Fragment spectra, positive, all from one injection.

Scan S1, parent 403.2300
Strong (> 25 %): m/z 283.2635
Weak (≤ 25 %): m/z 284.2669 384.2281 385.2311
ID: Candidate ion formulas, none certain: C24H35O3S+ (score 0.25, explains 49%). RT = 1584 s

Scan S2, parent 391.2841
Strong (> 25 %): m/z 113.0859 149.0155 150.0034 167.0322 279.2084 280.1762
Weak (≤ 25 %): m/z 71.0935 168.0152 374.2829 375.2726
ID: Ion formula probably C24H39O4+. A better scan would help confirm this. Some main peaks are unassigned, so the spectrum may be mixed. RT = 1593 s

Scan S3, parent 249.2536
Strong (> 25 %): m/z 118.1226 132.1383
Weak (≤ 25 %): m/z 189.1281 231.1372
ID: Small ions: 132.1383 C7H18NO+, 118.1226 C6H16NO+. RT = 1594 s

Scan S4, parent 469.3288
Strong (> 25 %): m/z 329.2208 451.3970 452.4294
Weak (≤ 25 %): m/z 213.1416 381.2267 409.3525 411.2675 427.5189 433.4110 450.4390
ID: Ion formula probably C28H46NaO4+. Another ion of the same compound would help confirm this. RT = 1597 s

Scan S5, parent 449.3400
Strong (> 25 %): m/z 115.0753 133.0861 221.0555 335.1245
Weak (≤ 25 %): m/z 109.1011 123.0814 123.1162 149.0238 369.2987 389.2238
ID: Small ions: 133.0861 C6H13O3+, 115.0753 C6H11O2+, 109.1011 C8H13+. Commonly read as 133.0861 (polyethylene glycol unit), though other structures fit. RT = 1598 s

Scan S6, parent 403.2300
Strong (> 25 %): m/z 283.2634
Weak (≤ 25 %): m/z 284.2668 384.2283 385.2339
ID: Candidate ion formulas, none certain: C24H35O3S+ (score 0.18, explains 46%). RT = 1598 s

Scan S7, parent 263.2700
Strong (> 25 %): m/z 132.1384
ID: Ion formula probably C14H35N2O2+. Confidence 0.74. RT = 1602 s.
Fragment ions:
- 132.1384 C7H18NO+

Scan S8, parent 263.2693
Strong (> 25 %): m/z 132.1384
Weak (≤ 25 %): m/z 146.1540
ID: Ion formula probably C14H35N2O2+. Confidence 0.74. RT = 1609 s.
Fragment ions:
- 132.1384 C7H18NO+

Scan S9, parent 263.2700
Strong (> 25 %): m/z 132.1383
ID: Ion formula probably C14H35N2O2+. Confidence 0.74. RT = 1620 s.
Fragment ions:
- 132.1383 C7H18NO+

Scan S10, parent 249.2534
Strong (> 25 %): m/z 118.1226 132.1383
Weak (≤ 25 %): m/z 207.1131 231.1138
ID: Small ions: 132.1383 C7H18NO+, 118.1226 C6H16NO+. RT = 1621 s

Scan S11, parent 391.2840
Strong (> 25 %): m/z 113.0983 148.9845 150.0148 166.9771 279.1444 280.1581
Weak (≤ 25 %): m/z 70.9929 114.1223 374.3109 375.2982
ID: Ion formula probably C24H39O4+. Some main peaks are unassigned, so the spectrum may be mixed. RT = 1630 s

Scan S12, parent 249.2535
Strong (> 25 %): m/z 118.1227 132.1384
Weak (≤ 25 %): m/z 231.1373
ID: Small ions: 132.1384 C7H18NO+, 118.1227 C6H16NO+. RT = 1634 s

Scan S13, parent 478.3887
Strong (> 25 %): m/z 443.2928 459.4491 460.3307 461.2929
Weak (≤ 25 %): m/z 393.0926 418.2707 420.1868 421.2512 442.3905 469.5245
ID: Ion formula probably C29H52NO4+. A better scan would help confirm this. Some main peaks are unassigned, so the spectrum may be mixed. RT = 1635 s

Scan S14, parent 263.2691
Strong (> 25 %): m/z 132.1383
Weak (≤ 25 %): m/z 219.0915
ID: Ion formula probably C14H35N2O2+. Confidence 0.74. RT = 1642 s.
Fragment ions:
- 132.1383 C7H18NO+

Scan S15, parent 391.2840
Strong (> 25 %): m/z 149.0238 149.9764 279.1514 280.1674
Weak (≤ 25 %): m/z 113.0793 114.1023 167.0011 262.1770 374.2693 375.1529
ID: C24H39O4+; most likely C24H38O4 as [M+H]+. No structure assigned. Some main peaks are unassigned, so the spectrum may be mixed. RT = 1647 s

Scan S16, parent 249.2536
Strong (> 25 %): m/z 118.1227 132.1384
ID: Small ions: 132.1384 C7H18NO+, 118.1227 C6H16NO+. RT = 1648 s

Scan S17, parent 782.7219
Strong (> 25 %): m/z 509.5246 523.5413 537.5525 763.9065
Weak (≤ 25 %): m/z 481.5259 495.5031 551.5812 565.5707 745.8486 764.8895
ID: Ion formula probably C48H96NO6+. A better scan would help confirm this. RT = 1649 s

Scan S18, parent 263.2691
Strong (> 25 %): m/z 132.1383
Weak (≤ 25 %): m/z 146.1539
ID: Ion formula probably C14H35N2O2+. Confidence 0.74. RT = 1650 s.
Fragment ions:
- 132.1383 C7H18NO+

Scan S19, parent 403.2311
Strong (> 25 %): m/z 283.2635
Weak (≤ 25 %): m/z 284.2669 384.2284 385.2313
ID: Candidate ion formulas, none certain: C20H35O8+ (score 0.10, explains 47%). RT = 1652 s

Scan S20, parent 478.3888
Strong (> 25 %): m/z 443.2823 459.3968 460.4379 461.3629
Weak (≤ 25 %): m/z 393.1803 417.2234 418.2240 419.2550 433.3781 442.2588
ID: Ion formula probably C29H52NO4+. Some main peaks are unassigned, so the spectrum may be mixed. RT = 1662 s

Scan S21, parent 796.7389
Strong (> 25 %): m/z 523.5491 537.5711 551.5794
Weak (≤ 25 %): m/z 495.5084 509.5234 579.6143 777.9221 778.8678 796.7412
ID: Ion formula probably C49H98NO6+. A better scan would help confirm this. RT = 1670 s

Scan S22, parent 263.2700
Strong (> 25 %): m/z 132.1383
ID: Ion formula probably C14H35N2O2+. Confidence 0.74. RT = 1671 s.
Fragment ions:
- 132.1383 C7H18NO+

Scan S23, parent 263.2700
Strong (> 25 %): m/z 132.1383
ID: Ion formula probably C14H35N2O2+. Confidence 0.74. RT = 1682 s.
Fragment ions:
- 132.1383 C7H18NO+

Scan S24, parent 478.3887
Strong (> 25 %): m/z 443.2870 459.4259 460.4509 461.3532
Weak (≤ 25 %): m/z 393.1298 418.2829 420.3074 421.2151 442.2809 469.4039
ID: Ion formula probably C29H52NO4+. RT = 1684 s

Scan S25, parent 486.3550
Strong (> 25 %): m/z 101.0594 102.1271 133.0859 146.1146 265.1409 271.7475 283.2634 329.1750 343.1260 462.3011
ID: Small ions: 133.0859 C6H13O3+, 101.0594 C5H9O2+. Commonly read as 133.0859 (polyethylene glycol unit), though other structures fit. RT = 1697 s

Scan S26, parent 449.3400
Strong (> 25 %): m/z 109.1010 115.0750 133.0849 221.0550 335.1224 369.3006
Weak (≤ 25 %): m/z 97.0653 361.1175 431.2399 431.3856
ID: Small ions: 115.0750 C6H11O2+, 109.1010 C8H13+. RT = 1701 s

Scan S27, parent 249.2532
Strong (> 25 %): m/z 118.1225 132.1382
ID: Small ions: 132.1382 C7H18NO+, 118.1225 C6H16NO+. RT = 1704 s

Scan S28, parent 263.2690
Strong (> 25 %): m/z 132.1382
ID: Ion formula probably C14H35N2O2+. Confidence 0.74. RT = 1706 s.
Fragment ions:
- 132.1382 C7H18NO+

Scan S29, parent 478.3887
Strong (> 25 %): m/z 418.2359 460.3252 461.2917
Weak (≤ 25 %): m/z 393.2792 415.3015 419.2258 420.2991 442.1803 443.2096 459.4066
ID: The ion is C29H52NO4+. A better scan would help confirm this. Some main peaks are unassigned, so the spectrum may be mixed. RT = 1707 s

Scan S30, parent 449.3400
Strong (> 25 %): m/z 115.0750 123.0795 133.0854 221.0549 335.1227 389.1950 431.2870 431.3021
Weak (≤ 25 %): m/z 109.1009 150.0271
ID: Small ions: 115.0750 C6H11O2+, 109.1009 C8H13+. RT = 1717 s

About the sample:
Mass spectrometer: LTQ Velos ETD
Run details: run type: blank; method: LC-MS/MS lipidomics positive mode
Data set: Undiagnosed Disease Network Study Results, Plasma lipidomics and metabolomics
